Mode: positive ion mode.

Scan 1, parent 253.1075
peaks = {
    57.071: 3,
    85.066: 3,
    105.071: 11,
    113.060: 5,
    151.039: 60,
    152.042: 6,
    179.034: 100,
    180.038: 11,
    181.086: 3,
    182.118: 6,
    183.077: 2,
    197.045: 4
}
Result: C13H17O5+; most likely C13H16O5 as [M+H]+. No structure assigned. Elutes at 6.8 min.
Fragment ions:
179.034 C9H7O4+
151.039 C8H7O3+
113.060 C6H9O2+
105.071 C8H9+

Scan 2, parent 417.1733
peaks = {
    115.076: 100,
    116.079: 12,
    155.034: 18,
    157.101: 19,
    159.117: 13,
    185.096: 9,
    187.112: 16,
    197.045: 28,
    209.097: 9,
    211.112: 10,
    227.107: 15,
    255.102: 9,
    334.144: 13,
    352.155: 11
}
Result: Fragments with one fitting formula: 159.117 C12H15+, 157.101 C12H13+, 115.076 C6H11O2+. Elutes at 6.6 min.

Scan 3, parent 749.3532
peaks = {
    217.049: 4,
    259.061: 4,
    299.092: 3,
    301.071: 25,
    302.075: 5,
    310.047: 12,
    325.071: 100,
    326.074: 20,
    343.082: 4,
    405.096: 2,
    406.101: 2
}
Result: Formula candidates: C42H53O12+, score 0.58. The first would be C42H52O12 as [M+H]+. Assuming C42H53O12+: peaks explained: 343.082 C18H15O7+, 325.071 C18H13O6+, 301.071 C16H13O6+, 217.049 C12H9O4+. Elutes at 7.1 min.

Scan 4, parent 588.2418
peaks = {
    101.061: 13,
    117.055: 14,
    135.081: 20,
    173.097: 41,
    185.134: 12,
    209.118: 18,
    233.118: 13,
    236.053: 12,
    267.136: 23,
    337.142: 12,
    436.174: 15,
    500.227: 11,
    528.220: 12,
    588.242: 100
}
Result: Fragments with one fitting formula: 135.081 C9H11O+, 117.055 C5H9O3+, 101.061 C5H9O2+. Elutes at 7.0 min.

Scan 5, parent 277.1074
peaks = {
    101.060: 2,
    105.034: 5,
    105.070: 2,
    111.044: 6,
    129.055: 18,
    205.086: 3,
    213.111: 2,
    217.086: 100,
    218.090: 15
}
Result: Losses from the precursor: C2H4O2 to 217.086. Formula candidates: C15H17O5+, score 0.70. The first would be C15H16O5 as [M+H]+. Assuming C15H17O5+: fragments: 217.086 C13H13O3+, 129.055 C6H9O3+, 111.044 C6H7O2+, 105.034 C7H5O+. Elutes at 6.9 min.

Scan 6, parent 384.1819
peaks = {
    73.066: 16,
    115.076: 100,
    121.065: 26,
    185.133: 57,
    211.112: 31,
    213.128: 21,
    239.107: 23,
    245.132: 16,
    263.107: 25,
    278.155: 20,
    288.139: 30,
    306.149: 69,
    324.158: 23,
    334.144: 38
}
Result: C22H26NO5+; most likely C22H25NO5 as [M+H]+. No structure assigned. Elutes at 6.6 min.
Fragment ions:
334.144 C21H20NO3+
306.149 C20H20NO2+
288.139 C20H18NO+
278.155 C19H20NO+
263.107 C18H15O2+
239.107 C16H15O2+
213.128 C15H17O+
211.112 C15H15O+
185.133 C14H17+
121.065 C8H9O+
115.076 C6H11O2+
73.066 C4H9O+

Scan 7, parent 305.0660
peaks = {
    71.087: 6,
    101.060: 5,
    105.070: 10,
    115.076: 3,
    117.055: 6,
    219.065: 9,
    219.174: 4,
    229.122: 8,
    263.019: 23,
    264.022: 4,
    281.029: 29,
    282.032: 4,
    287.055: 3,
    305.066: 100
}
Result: Losses from the precursor: C3H2O3 to 219.065. Fragments with one fitting formula: 117.055 C5H9O3+, 105.070 C8H9+, 101.060 C5H9O2+, 71.087 C5H11+. Elutes at 6.8 min.

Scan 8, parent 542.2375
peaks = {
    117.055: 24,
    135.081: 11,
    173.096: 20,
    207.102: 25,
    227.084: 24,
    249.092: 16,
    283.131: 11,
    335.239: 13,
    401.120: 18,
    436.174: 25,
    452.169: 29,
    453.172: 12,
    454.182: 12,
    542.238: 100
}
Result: Fragments with one fitting formula: 135.081 C9H11O+, 117.055 C5H9O3+. Elutes at 6.5 min.

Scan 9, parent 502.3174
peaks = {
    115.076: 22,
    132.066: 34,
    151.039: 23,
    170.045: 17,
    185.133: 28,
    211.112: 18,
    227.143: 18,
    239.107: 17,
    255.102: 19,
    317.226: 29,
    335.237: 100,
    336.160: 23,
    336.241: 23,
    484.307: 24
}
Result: Best ion formula, uncertain: C29H44NO6+. Possibly formed in the source. Elutes at 6.7 min.
Fragment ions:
484.307 C29H42NO5+
335.237 C24H31O+
255.102 C16H15O3+
239.107 C16H15O2+
211.112 C15H15O+
185.133 C14H17+
170.045 C7H8NO4+
151.039 C8H7O3+
132.066 C5H10NO3+
115.076 C6H11O2+

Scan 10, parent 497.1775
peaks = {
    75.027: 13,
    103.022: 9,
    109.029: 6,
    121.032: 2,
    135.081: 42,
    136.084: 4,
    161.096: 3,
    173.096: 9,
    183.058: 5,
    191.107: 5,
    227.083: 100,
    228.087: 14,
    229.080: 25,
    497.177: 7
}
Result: Fragments with one fitting formula: 135.081 C9H11O+, 109.029 C6H5O2+. Formula candidates: C23H33N2O6S2+, score 0.09. Elutes at 6.7 min.

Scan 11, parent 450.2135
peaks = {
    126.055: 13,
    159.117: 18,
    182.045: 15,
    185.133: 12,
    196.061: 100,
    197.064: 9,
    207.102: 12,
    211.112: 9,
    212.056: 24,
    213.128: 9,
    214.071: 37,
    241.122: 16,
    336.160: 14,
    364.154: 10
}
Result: Fragments with one fitting formula: 159.117 C12H15+, 126.055 C6H8NO2+. Elutes at 6.8 min.

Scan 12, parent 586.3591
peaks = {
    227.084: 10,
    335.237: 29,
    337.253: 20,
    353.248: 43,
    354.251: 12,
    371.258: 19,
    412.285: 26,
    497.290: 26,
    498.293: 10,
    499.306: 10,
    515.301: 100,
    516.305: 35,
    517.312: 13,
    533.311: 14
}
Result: No confident match or formula. Elutes at 6.7 min.

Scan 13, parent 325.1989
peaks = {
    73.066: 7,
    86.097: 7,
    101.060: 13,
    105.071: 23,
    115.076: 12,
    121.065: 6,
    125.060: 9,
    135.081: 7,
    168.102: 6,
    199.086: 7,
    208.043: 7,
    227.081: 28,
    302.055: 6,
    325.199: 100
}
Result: Fragments with one fitting formula: 125.060 C7H9O2+, 121.065 C8H9O+, 115.076 C6H11O2+, 105.071 C8H9+, 101.060 C5H9O2+, 86.097 C5H12N+, 73.066 C4H9O+. Possible markers: 86.097 (leucine or isoleucine immonium). Elutes at 6.7 min.

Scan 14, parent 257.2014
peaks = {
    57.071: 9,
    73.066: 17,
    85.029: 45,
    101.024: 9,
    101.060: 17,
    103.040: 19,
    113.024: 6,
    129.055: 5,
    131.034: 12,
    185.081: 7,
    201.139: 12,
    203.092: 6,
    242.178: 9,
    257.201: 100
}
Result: Losses from the precursor: C4H8 to 201.139. Elutes at 6.8 min.

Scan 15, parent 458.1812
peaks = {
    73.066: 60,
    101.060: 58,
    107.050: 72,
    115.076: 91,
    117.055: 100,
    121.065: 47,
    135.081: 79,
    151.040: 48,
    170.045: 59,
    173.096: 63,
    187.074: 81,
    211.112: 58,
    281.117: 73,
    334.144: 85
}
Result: Fragments with one fitting formula: 135.081 C9H11O+, 121.065 C8H9O+, 117.055 C5H9O3+, 115.076 C6H11O2+, 107.050 C7H7O+, 101.060 C5H9O2+, 73.066 C4H9O+. Elutes at 7.0 min.

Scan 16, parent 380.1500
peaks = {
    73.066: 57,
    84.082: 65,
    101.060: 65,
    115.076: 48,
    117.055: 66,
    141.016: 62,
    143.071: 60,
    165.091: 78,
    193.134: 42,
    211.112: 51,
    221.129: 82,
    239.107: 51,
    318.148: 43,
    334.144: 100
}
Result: Best ion formula, uncertain: C22H22NO5+. Elutes at 6.8 min.
Fragment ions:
334.144 C21H20NO3+
239.107 C16H15O2+
211.112 C15H15O+
165.091 C10H13O2+
143.071 C7H11O3+
117.055 C5H9O3+
115.076 C6H11O2+
101.060 C5H9O2+
84.082 C5H10N+
73.066 C4H9O+

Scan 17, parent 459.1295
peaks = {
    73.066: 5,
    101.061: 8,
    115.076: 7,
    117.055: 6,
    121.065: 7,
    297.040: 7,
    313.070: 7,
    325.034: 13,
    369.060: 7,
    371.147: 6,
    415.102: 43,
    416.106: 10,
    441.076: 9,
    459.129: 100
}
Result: Fragments with one fitting formula: 117.055 C5H9O3+, 115.076 C6H11O2+, 101.061 C5H9O2+, 73.066 C4H9O+. Elutes at 7.2 min.

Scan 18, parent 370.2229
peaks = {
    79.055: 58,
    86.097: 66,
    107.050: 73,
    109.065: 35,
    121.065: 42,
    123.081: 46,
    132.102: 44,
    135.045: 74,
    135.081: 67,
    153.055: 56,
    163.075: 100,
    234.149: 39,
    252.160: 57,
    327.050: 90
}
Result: Fragments with one fitting formula: 135.081 C9H11O+, 132.102 C6H14NO2+, 123.081 C8H11O+, 121.065 C8H9O+, 109.065 C7H9O+, 107.050 C7H7O+, 86.097 C5H12N+, 79.055 C6H7+. Possible markers: 86.097 (leucine or isoleucine immonium). Elutes at 6.9 min.

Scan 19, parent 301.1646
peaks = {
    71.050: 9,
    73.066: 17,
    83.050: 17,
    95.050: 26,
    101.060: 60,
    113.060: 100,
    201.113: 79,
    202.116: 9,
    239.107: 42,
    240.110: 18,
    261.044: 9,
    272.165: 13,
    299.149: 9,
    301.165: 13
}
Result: Best ion formula, uncertain: C15H25O6+. The call may need more than this one scan. Elutes at 6.4 min.
Chance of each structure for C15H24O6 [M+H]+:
bis(oxiran-2-ylmethyl) nonanedioate, O=C(CCCCCCCC(=O)OCC1CO1)OCC1CO1 (26%)
something else (74%)
Fragment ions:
301.165 C15H25O6+ (precursor)
201.113 C10H17O4+
113.060 C6H9O2+
101.060 C5H9O2+
95.050 C6H7O+
83.050 C5H7O+
73.066 C4H9O+
71.050 C4H7O+

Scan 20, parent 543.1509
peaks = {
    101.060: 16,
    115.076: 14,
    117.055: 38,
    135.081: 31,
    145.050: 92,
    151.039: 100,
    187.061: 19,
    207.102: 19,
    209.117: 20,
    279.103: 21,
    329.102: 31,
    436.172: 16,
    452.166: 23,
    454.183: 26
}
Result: Fragments with one fitting formula: 135.081 C9H11O+, 117.055 C5H9O3+, 115.076 C6H11O2+, 101.060 C5H9O2+. Elutes at 7.2 min.

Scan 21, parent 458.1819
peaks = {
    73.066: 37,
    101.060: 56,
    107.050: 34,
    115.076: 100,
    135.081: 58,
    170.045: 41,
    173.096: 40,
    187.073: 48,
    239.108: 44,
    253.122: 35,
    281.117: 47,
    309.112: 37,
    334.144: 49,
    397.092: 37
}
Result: Fragments with one fitting formula: 135.081 C9H11O+, 115.076 C6H11O2+, 107.050 C7H7O+, 101.060 C5H9O2+. Elutes at 6.6 min.

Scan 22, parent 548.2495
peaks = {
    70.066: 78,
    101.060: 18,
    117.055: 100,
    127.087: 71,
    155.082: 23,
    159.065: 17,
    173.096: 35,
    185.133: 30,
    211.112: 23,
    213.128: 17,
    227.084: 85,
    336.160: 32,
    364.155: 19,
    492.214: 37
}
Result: Best ion formula, uncertain: C28H38NO10+. A better scan would help confirm this. Elutes at 6.7 min.
Fragment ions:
336.160 C21H22NO3+
213.128 C15H17O+
211.112 C15H15O+
185.133 C14H17+
173.096 C12H13O+
159.065 C7H11O4+
117.055 C5H9O3+
101.060 C5H9O2+
70.066 C4H8N+

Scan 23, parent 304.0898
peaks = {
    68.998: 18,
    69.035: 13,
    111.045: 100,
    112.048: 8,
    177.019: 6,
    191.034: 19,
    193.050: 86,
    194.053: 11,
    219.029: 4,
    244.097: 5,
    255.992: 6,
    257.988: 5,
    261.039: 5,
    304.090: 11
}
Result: C16H15O6+; most likely C16H14O6 as [M+H]+. No structure assigned. The selected precursor is its M+1 isotope peak. Elutes at 7.1 min.

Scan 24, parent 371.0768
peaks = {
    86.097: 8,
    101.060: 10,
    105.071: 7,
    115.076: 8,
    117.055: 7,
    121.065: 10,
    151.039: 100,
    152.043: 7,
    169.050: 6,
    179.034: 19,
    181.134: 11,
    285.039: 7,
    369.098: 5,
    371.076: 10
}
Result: Fragments with one fitting formula: 121.065 C8H9O+, 117.055 C5H9O3+, 115.076 C6H11O2+, 105.071 C8H9+, 101.060 C5H9O2+, 86.097 C5H12N+. Elutes at 6.7 min.

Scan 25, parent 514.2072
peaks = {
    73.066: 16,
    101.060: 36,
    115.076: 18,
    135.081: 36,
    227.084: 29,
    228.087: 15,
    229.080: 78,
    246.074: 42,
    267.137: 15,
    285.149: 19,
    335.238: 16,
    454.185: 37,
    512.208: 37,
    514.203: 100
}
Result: Fragments with one fitting formula: 115.076 C6H11O2+, 101.060 C5H9O2+. Elutes at 6.7 min.

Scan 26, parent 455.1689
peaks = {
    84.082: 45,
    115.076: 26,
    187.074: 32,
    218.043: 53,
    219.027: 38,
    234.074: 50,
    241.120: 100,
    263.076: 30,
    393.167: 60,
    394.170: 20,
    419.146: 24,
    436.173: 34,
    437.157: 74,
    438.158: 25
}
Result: Likely calcium adduct ion: CaC17H32N2O8Na+. Elutes at 6.6 min.

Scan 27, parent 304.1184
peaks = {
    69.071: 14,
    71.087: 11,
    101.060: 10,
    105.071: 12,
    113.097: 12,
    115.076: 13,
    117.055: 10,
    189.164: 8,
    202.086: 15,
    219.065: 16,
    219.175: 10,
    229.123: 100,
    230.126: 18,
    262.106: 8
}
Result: Formula candidates: C16H18NO5+, score 0.66. The first would be C16H17NO5 as [M+H]+. Assuming C16H18NO5+: fragment formulas: 229.123 C15H17O2+, 219.065 C12H11O4+, 202.086 C12H12NO2+, 117.055 C5H9O3+, 115.076 C6H11O2+, 113.097 C7H13O+, 105.071 C8H9+, 101.060 C5H9O2+, 71.087 C5H11+, 69.071 C5H9+. Elutes at 6.8 min.

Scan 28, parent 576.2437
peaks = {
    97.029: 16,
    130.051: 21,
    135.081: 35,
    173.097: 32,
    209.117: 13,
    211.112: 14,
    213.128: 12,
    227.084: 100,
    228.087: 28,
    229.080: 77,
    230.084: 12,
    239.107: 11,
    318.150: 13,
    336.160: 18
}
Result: Fragments with one fitting formula: 135.081 C9H11O+, 130.051 C5H8NO3+, 97.029 C5H5O2+. Elutes at 6.9 min.

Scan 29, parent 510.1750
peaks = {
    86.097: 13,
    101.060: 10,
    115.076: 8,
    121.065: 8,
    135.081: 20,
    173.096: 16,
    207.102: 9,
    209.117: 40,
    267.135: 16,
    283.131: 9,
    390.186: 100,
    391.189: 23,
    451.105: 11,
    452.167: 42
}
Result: Fragments with one fitting formula: 121.065 C8H9O+, 115.076 C6H11O2+, 101.060 C5H9O2+, 86.097 C5H12N+. Elutes at 6.6 min.

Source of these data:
Organism: Fusarium fujikuroi
MS platform: Q Exactive
Material: culture extract
Treatment: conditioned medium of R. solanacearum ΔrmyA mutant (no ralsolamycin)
Medium: low-nitrogen ICI medium (6 mM NH4NO3)
Dataset: Fusarium
Accession: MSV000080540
